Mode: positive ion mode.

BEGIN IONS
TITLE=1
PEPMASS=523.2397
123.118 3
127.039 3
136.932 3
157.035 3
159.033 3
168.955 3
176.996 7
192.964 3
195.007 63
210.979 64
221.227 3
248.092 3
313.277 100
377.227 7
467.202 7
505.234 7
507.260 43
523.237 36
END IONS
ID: Tentatively the lipid LPG 16:0 (C22H45O9P, [M+K]+). This ion alone may not settle the call. (p = 0.66). Eluted at 2.4 min.
Peak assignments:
- 313.277: C19H37O3+
- 377.227: C17H39KO4P+
- 505.234: C22H43KO8P+ (loss of H2O)

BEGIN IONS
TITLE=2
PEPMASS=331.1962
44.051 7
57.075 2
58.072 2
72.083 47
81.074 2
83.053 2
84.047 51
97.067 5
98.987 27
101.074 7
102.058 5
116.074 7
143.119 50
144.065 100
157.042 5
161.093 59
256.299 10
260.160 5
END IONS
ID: Likely formula C14H26N4O5 ([M+H]+, ion C14H27N4O5+). (p = 0.89). Eluted at 2.3 min.
Candidates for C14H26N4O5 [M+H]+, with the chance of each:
- COC(=O)C(CCC(N)=O)NC(=O)C(NC(=O)C(C)N)C(C)C (in silico) 10%
- not listed 90%
Peak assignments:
- 44.051: C2H6N+
- 72.083: C4H10N+
- 97.067: C6H9O+
- 143.119: C7H15N2O+
- 157.042: C9H5N2O+
- 161.093: C6H13N2O3+
- 260.160: C11H22N3O4+ (loss of C3H5NO)

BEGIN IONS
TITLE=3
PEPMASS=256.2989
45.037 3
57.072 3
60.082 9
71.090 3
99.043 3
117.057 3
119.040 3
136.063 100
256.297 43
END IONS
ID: Ion formula C17H38N+; adduct and structure open. A better scan would help confirm this. Some main peaks are unassigned, so the spectrum may be mixed. Eluted at 2.3 min.

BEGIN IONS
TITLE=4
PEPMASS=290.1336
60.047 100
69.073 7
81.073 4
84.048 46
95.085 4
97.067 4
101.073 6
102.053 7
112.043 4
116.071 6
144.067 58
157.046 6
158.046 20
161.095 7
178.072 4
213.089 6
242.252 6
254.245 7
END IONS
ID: Likely formula C11H19N3O6 ([M+H]+, ion C11H20N3O6+). Some main peaks are unassigned, so the spectrum may be mixed. The spectrum may be mixed. Eluted at 2.3 min.

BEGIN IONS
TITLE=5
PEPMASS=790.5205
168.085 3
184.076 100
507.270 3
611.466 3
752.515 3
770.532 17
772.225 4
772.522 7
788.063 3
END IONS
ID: Tentative composition C41H77NO11P+. (p = 0.63). Eluted at 2.4 min.
Candidates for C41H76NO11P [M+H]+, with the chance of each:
- CCCCCCCCCCCCCCC(=O)OCC(COP(=O)([O-])OCC[N+](C)(C)C)OC(=O)CC=CCC1C(O)CC(O)C1C=CC(O)CCCCC 11%
- CCCCCCCCCCCCCCC(=O)OC(COC(=O)CC=CCC1C(O)CC(O)C1C=CC(O)CCCCC)COP(=O)([O-])OCC[N+](C)(C)C 3%
- not listed 86%
Peak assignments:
- 772.522: C41H75NO10P+ (loss of H2O)

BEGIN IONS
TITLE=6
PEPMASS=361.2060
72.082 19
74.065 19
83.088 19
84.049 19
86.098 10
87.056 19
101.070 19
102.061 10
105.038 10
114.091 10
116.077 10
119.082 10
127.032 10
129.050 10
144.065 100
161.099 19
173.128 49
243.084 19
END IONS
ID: Tentative composition C15H29N4O6+. The call may need more than this one scan. (p = 0.54). Eluted at 2.3 min.
Peak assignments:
- 72.082: C4H10N+
- 86.098: C5H12N+
- 87.056: C3H7N2O+
- 114.091: C6H12NO+
- 119.082: C4H11N2O2+
- 161.099: C11H13O+
- 173.128: C8H17N2O2+

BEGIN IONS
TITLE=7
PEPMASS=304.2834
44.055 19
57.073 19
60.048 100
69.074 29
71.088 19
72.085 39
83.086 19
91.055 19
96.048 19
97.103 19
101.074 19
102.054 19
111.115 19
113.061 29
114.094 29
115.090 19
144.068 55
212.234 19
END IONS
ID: Small ions: 102.054 C4H8NO2+, 97.103 C7H13+, 91.055 C7H7+, 83.086 C6H11+. Commonly read as 91.055 (benzyl or tropylium), though other structures fit. No confident formula. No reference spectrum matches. Eluted at 2.3 min.

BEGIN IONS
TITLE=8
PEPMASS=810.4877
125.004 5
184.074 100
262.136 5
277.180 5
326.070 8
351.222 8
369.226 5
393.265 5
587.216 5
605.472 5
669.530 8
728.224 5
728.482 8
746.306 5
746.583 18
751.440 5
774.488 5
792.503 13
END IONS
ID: Tentative composition C41H74NNaO11P+. This ion alone may not settle the call. (p = 0.66) The spectrum may be mixed. Eluted at 2.3 min.

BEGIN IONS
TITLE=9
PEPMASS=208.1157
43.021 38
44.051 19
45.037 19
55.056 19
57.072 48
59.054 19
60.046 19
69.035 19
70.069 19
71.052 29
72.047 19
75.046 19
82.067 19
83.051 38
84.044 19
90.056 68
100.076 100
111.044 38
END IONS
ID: Small ions: 82.067 C5H8N+, 44.051 C2H6N+. No confident formula. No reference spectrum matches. Eluted at 2.3 min.

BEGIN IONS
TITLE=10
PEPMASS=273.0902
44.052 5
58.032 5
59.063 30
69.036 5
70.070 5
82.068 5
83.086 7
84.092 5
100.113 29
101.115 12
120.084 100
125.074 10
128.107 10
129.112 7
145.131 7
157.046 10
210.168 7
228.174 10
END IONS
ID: Small ions: 100.113 C6H14N+, 83.086 C6H11+. No confident formula. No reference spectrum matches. Eluted at 2.3 min.

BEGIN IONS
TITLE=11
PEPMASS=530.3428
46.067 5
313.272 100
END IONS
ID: Tentative composition C29H49NNaO6+. This ion alone may not settle the call. Eluted at 2.3 min.

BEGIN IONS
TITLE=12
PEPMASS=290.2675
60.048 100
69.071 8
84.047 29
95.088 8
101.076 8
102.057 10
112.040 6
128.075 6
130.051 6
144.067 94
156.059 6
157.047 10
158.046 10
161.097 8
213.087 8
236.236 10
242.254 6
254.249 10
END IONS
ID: Neutral losses: 2 H2O to 254.249. Small ions: 69.071 C5H9+. No confident formula. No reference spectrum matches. Eluted at 2.3 min.

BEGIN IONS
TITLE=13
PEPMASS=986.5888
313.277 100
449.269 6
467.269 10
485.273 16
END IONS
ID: Tentatively the lipid LPG 16:0 (C22H45O9P, [2M+NH4]+). This ion alone may not settle the call. (p = 0.66). Eluted at 2.3 min.
Peak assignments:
- 313.277: C19H37O3+

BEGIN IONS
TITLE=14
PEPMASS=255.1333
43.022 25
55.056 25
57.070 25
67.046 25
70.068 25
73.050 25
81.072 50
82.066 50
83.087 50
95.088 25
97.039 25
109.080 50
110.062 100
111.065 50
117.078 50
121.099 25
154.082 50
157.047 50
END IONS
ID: Tentative composition C12H19N2O4+. The call may need more than this one scan. Eluted at 2.3 min.

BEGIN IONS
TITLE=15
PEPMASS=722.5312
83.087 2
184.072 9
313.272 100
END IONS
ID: Tentative composition C38H77NO9P+. Eluted at 2.3 min.

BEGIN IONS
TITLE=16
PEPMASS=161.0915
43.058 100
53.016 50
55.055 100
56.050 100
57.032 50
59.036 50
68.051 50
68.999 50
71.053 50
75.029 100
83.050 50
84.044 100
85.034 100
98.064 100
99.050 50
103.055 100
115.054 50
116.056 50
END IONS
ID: Tentative composition C6H13N2O3+. The call may need more than this one scan. Some main peaks are unassigned, so the spectrum may be mixed. Eluted at 2.3 min.

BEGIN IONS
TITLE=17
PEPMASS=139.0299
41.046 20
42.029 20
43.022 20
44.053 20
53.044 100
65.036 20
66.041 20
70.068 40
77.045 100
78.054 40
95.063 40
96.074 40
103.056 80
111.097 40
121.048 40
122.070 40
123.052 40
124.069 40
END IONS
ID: No confident formula. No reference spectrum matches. Eluted at 2.3 min.

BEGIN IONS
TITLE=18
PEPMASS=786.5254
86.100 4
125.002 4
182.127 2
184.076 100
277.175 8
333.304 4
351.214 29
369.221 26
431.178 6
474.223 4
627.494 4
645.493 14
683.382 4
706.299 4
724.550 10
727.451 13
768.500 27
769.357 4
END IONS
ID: Tentative composition C42H77NO10P+. Likely class: Glycerophospholipids. (p = 0.80). Eluted at 2.3 min.
Peak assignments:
- 125.002: C2H6O4P+
- 333.304: C19H41O4+
- 431.178: C27H28O3P+

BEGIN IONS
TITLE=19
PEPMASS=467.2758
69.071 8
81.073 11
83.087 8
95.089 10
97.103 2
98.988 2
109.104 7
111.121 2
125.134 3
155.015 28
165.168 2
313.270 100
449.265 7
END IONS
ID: Tentative composition C22H44O8P+. (p = 0.68). Eluted at 2.3 min.
Peak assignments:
- 69.071: C5H9+
- 83.087: C6H11+

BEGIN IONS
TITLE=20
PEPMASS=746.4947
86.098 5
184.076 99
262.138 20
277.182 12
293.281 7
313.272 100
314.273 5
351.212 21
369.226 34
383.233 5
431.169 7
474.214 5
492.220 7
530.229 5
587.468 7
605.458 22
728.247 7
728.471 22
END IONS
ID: Tentative composition C39H73NO10P+. Likely class: Glycerophospholipids. (p = 0.75). Eluted at 2.3 min.
Peak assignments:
- 86.098: C5H12N+
- 277.182: C17H25O3+
- 369.226: C27H29O+
- 605.458: C33H66O7P+

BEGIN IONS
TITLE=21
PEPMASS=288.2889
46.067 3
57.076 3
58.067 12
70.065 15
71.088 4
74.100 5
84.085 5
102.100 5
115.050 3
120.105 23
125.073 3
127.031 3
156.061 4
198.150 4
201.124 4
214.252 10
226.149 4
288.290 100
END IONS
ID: Small ions: 70.065 C4H8N+, 58.067 C3H8N+. Commonly read as 70.065 (proline immonium), though other structures fit. No confident formula. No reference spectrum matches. Eluted at 2.4 min.

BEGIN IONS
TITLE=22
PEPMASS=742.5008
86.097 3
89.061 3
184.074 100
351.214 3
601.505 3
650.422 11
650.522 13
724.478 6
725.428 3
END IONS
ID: Probably PC 32:4;O, C40H72NO9P, as [M+H]+. (p = 0.75). Eluted at 2.3 min.
Peak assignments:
- 184.074: C5H15NO4P+

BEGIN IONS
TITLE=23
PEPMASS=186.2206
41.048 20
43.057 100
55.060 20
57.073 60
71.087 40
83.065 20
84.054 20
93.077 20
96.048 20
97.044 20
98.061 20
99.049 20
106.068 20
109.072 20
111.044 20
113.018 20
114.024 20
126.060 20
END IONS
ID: Tentative composition C12H28N+. Some main peaks are unassigned, so the spectrum may be mixed. Eluted at 2.3 min.

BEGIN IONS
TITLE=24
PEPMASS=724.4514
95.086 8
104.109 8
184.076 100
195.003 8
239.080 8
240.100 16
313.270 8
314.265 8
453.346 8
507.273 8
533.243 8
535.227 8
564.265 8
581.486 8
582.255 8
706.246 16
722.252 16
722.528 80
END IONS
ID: Small ions: 104.109 C5H14NO+, 95.086 C7H11+. No confident formula. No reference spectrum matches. Eluted at 2.3 min.

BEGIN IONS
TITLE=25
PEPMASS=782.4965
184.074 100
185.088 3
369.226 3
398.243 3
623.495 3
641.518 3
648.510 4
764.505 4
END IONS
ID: Tentative composition C42H73NO10P+. Likely class: Glycerophospholipids. (p = 0.61). Eluted at 2.3 min.
Peak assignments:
- 184.074: C5H15NO4P+

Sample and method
Organism: Haliotis discus hannai
Mass spectrometer: ABI Sciex 5600 TripleTOF
Treatment: 31 °C acute heat for 3 hours
Material: hepatopancreas
Method: positive ion mode, HILIC
Acclimation: 30 °C for 62 days
Sample metadata: heat exposure: group H exposure to 31°C for 3hours; chromatography: HILIC; Acquity UPLC BEH Amide (100 x 2.1mm, 1.7µm)
Project: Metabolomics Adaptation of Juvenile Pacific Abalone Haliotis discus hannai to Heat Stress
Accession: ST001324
